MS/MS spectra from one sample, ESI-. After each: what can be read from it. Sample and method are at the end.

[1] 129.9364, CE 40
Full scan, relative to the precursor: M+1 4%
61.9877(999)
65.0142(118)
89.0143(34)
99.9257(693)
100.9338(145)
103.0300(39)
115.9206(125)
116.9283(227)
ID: Likely inorganic or metal-containing ion. Observed at 14.5 min.

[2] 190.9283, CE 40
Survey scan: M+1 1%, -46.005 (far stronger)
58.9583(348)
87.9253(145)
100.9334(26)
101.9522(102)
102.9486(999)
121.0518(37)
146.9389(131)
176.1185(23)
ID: Likely inorganic or metal-containing ion. Observed at 14.5 min.

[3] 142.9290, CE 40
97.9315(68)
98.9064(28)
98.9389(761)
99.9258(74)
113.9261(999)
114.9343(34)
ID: Likely inorganic or metal-containing ion. Observed at 14.6 min.

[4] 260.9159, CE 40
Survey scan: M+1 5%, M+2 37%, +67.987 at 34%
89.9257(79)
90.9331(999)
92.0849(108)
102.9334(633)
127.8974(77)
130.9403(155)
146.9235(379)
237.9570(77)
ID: Likely inorganic or metal-containing ion. Observed at 14.4 min.

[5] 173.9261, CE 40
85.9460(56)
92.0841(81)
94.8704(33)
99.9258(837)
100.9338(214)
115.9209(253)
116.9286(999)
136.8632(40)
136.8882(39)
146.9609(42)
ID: Likely inorganic or metal-containing ion. Observed at 14.6 min.

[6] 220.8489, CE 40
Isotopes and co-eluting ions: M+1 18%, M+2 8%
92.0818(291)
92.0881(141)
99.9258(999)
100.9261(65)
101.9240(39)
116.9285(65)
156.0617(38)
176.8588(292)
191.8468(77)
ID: Likely inorganic or metal-containing ion. Observed at 14.3 min.

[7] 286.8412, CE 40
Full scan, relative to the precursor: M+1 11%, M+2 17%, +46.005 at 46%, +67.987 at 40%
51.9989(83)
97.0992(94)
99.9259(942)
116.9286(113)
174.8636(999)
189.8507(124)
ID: Likely inorganic or metal-containing ion. Observed at 14.3 min.

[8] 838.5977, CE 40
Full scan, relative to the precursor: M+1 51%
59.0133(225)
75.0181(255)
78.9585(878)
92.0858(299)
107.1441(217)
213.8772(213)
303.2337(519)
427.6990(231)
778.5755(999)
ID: Likely the lipid PC O-38:5 (C46H84NO7P, [M+HCOO]-). Observed at 14.5 min.
Fragment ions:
- 778.5755 C45H81NO7P- (C2H4O2 lost)
- 303.2337 C20H31O2-
- 78.9585 O3P-
- 59.0133 C2H3O2-

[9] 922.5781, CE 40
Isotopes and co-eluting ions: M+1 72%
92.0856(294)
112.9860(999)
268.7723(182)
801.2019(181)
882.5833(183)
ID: Ion formula probably C48H86NNaO12P-. This ion alone may not settle the call. Observed at 14.3 min.
Fragment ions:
- 112.9860 C2H2NaO4-

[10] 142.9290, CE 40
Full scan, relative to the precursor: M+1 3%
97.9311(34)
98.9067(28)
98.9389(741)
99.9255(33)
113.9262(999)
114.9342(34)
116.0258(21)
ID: Likely inorganic or metal-containing ion. Observed at 14.4 min.

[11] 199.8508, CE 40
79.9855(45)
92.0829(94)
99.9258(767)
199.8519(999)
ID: Likely inorganic or metal-containing ion. This scan alone may not settle the call. Observed at 14.4 min.

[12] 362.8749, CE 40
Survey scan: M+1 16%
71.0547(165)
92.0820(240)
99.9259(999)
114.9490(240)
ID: Likely inorganic or metal-containing ion. Observed at 14.6 min.

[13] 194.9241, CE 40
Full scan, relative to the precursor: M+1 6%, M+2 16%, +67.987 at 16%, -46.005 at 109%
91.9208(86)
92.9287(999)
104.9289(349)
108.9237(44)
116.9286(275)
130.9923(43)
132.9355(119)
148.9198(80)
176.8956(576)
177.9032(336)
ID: Likely inorganic or metal-containing ion. Observed at 14.6 min.

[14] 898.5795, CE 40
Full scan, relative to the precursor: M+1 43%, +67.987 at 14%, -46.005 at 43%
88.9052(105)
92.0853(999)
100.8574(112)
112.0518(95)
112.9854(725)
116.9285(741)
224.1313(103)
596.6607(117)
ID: Ion formula probably C48H85NO12P-. This ion alone may not settle the call. Some main peaks are unassigned, so the spectrum may be mixed. Observed at 14.3 min.

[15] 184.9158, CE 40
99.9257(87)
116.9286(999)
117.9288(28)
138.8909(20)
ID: Likely inorganic or metal-containing ion. Observed at 14.4 min.

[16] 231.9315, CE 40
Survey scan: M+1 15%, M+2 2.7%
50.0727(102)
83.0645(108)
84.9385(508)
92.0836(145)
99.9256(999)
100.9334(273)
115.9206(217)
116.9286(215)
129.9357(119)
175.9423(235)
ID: Likely inorganic or metal-containing ion. Observed at 14.6 min.

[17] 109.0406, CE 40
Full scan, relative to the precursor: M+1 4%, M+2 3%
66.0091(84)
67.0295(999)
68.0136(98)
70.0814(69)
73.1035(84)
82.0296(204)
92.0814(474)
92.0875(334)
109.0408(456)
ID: C5H5N2O-; most likely C5H6N2O as [M-H]-. No structure assigned. This scan alone may not settle the call. Observed at 14.4 min.
Chance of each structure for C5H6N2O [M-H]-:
- N-[(Z)-2-cyanoethenyl]acetamide, CC(=O)NC=CC#N, p=45%
- N-(1-cyanoethenyl)acetamide, C=C(C#N)NC(C)=O, p=11%
- 1-Acetylimidazole, CC(=O)n1ccnc1, p=3%
- something else, p=41%
Fragment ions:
- 109.0408 C5H5N2O- (precursor)
- 82.0296 C4H4NO- (HCN lost)
- 68.0136 C3H2NO- (C2H3N lost)
- 67.0295 C3H3N2- (C2H2O lost)

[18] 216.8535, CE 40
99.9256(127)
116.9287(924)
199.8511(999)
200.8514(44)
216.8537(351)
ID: Likely inorganic or metal-containing ion. Observed at 14.5 min.

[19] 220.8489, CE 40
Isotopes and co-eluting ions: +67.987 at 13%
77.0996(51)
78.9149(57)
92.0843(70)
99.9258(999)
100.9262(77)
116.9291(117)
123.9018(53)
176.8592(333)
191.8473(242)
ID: Likely inorganic or metal-containing ion. Observed at 14.7 min.

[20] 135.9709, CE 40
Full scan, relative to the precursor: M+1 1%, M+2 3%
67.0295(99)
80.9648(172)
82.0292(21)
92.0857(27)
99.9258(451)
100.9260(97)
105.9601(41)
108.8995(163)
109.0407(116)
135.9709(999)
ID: C2H2NO4S-; most likely C2H3NO4S as [M-H]-. No structure assigned. Observed at 14.6 min.

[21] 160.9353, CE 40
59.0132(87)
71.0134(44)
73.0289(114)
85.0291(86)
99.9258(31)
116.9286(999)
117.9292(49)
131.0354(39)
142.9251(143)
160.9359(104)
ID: Likely inorganic or metal-containing ion. Observed at 14.3 min.

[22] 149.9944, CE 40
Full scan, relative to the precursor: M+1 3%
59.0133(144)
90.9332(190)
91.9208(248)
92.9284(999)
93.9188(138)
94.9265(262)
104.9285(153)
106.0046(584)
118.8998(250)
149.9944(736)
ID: Likely inorganic or metal-containing ion. Observed at 14.3 min.

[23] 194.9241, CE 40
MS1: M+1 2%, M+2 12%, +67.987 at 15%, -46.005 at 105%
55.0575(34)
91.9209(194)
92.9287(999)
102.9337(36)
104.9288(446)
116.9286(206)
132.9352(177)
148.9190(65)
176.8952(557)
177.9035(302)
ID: Likely inorganic or metal-containing ion. Observed at 14.4 min.

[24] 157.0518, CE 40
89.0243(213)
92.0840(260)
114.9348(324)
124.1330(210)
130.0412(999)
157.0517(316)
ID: Ion formula probably C8H5N4-. Observed at 14.6 min.

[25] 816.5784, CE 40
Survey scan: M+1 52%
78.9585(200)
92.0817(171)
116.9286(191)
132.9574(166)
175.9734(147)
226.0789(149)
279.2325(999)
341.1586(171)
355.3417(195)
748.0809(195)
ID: Ion formula probably C44H83NO10P-. Observed at 14.4 min.
Fragment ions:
- 279.2325 C18H31O2-
- 132.9574 C2NO4P-•
- 78.9585 O3P-

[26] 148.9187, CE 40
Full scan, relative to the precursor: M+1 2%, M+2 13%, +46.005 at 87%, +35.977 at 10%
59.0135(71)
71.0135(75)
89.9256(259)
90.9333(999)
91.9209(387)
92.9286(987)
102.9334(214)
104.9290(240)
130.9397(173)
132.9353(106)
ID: Likely inorganic or metal-containing ion. Observed at 14.3 min.

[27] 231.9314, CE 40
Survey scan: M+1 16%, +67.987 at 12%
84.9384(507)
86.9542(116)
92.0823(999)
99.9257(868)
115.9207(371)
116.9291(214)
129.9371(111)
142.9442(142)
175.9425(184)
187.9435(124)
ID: Likely inorganic or metal-containing ion. Observed at 14.4 min.

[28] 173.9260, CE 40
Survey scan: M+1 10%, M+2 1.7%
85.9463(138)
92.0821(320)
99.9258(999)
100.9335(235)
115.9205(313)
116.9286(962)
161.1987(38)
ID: Likely inorganic or metal-containing ion. Observed at 14.4 min.

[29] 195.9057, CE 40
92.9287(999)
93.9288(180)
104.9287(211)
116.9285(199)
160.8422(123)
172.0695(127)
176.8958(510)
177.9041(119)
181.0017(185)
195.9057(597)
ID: Likely inorganic or metal-containing ion. The spectrum may be mixed. Observed at 14.4 min.

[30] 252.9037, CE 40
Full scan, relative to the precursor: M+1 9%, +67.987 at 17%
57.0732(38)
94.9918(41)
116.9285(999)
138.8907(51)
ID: Likely inorganic or metal-containing ion. Observed at 14.5 min.

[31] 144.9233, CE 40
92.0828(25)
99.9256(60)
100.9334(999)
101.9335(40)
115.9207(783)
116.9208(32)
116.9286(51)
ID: Likely inorganic or metal-containing ion. Observed at 14.6 min.

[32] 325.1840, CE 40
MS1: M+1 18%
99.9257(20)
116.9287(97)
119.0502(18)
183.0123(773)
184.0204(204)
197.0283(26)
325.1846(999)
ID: [M-H]- of C18H30O3S; a weak lead is 4-dodecan-6-ylbenzenesulfonic acid, CCCCCCC(CCCCC)c1ccc(S(=O)(=O)O)cc1 or something close to it. Observed at 14.5 min.
Chance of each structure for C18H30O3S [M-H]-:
- 4-dodecan-3-ylbenzenesulfonic acid, CCCCCCCCCC(CC)c1ccc(S(=O)(=O)O)cc1, p=30%
- 4-dodecan-2-ylbenzenesulfonic acid, CCCCCCCCCCC(C)c1ccc(S(=O)(=O)O)cc1, p=9%
- 4-dodecan-6-ylbenzenesulfonic acid, CCCCCCC(CCCCC)c1ccc(S(=O)(=O)O)cc1, p=3%
- 4-(4,6,8-trimethylnonan-3-yl)benzenesulfonic acid, CCC(c1ccc(S(=O)(=O)O)cc1)C(C)CC(C)CC(C)C, p=3%
- something else, p=55%
Fragment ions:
- 325.1846 C18H29O3S- (precursor)
- 184.0204 C8H8O3S-•
- 183.0123 C8H7O3S-

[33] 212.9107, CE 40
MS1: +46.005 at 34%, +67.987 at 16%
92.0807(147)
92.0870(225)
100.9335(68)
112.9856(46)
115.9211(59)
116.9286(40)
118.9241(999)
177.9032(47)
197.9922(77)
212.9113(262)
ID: Likely inorganic or metal-containing ion. This scan alone may not settle the call. Observed at 14.5 min.

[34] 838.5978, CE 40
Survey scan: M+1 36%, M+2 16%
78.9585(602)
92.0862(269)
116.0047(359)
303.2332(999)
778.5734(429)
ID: Tentatively the lipid PC O-38:5 (C46H84NO7P, [M+HCOO]-). This scan alone may not settle the call. Observed at 14.7 min.
Fragment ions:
- 778.5734 C45H81NO7P- (C2H4O2 lost)
- 303.2332 C20H31O2-
- 78.9585 O3P-

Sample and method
Sample origin: Canis lupus familiaris
Acquired on: Thermo Q Exactive Orbitrap
Material: serum
Sample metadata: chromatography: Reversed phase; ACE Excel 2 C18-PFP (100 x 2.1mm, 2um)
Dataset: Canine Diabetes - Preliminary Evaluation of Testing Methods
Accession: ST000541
